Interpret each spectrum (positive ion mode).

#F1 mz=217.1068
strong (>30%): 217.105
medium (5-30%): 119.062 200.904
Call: Likely inorganic or metal-containing ion. A better scan would help confirm this. Retention time: 507 s.

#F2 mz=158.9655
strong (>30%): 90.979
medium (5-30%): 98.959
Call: Likely inorganic or metal-containing ion. Retention time: 520 s.

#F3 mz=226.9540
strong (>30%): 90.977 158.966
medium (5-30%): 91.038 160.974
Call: Likely salt cluster ion: C3HO4F3Na3+. A better scan would help confirm this. Retention time: 555 s.

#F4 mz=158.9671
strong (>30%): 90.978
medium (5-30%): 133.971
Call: Likely inorganic or metal-containing ion. A better scan would help confirm this. Retention time: 522 s.

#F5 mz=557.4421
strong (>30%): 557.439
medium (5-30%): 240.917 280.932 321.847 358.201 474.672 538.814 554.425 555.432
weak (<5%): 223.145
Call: Tentative composition C30H62NaO7+. Another ion of the same compound would help confirm this. Retention time: 514 s.

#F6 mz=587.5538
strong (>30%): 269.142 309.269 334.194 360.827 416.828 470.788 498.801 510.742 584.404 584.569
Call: Ion formula C36H72N2NaO2+; adduct and structure open. Another ion of the same compound would help confirm this. Retention time: 514 s.

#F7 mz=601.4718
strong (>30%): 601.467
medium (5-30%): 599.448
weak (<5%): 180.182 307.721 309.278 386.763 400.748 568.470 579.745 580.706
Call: Tentative composition C32H66NaO8+. Another ion of the same compound would help confirm this. Retention time: 512 s.

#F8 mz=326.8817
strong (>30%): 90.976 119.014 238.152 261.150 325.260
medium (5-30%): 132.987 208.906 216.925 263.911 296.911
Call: Likely inorganic or metal-containing ion. A better scan would help confirm this. Retention time: 539 s.

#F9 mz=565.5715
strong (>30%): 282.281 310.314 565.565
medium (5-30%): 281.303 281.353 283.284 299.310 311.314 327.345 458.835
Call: [M+H]+ of C36H72N2O2; probably N-[2-(hexadecanoylamino)ethyl]octadecanamide, CCCCCCCCCCCCCCCCCC(=O)NCCNC(=O)CCCCCCCCCCCCCCC or a near isomer. Class: Fatty Acyls. A better scan would help confirm this. Retention time: 517 s.
Peak formulas, by exact mass: 565.565: precursor; 310.314: C20H40NO+; 282.281: C18H36NO+
Candidates for C36H72N2O2 [M+H]+, with the chance of each: N-[2-(hexadecanoylamino)ethyl]octadecanamide, CCCCCCCCCCCCCCCCCC(=O)NCCNC(=O)CCCCCCCCCCCCCCC, p=74%; not listed, p=26%

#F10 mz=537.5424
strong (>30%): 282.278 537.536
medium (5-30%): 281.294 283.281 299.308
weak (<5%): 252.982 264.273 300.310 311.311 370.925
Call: Tentatively N-[2-(hexadecanoylamino)ethyl]hexadecanamide, CCCCCCCCCCCCCCCC(=O)NCCNC(=O)CCCCCCCCCCCCCCC or a related isomer (C34H68N2O2, [M+H]+). A better scan would help confirm this. Retention time: 531 s.
Peak formulas, by exact mass: 537.536: precursor; 299.308: C18H39N2O+; 282.278: C18H36NO+; 281.294: C18H37N2+
Candidates for C34H68N2O2 [M+H]+, with the chance of each: N-[2-(hexadecanoylamino)ethyl]hexadecanamide, CCCCCCCCCCCCCCCC(=O)NCCNC(=O)CCCCCCCCCCCCCCC, p=65%; not listed, p=35%

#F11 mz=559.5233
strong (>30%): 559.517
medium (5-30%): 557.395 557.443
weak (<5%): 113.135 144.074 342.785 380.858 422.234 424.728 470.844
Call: Tentative composition C34H68N2NaO2+. Another ion of the same compound would help confirm this. Retention time: 530 s.

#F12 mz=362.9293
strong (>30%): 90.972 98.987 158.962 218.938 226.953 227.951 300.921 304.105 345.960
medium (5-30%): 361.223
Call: Likely inorganic or metal-containing ion. A better scan would help confirm this. Retention time: 545 s.

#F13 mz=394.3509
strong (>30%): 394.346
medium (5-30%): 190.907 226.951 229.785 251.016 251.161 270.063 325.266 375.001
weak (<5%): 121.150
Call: Tentative composition C28H44N+. A better scan would help confirm this. Retention time: 540 s.

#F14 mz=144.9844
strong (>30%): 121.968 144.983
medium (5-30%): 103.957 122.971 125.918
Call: Tentative composition C5H2N2NaS+. Some main peaks are unassigned, so the spectrum may be mixed. Retention time: 553 s.

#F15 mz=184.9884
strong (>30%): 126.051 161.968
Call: Likely inorganic or metal-containing ion. A better scan would help confirm this. Retention time: 543 s.

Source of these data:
Source: Homo sapiens
MS platform: maXis
Study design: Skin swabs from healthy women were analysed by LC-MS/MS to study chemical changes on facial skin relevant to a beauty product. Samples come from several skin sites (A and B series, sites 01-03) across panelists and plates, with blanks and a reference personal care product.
Material: facial skin swab
Method: C18 reverse phase, ESI positive, maXis
Clinical group: healthy
Extract: ethanol-water 1:1
Title: Shiseido skin samples
Repository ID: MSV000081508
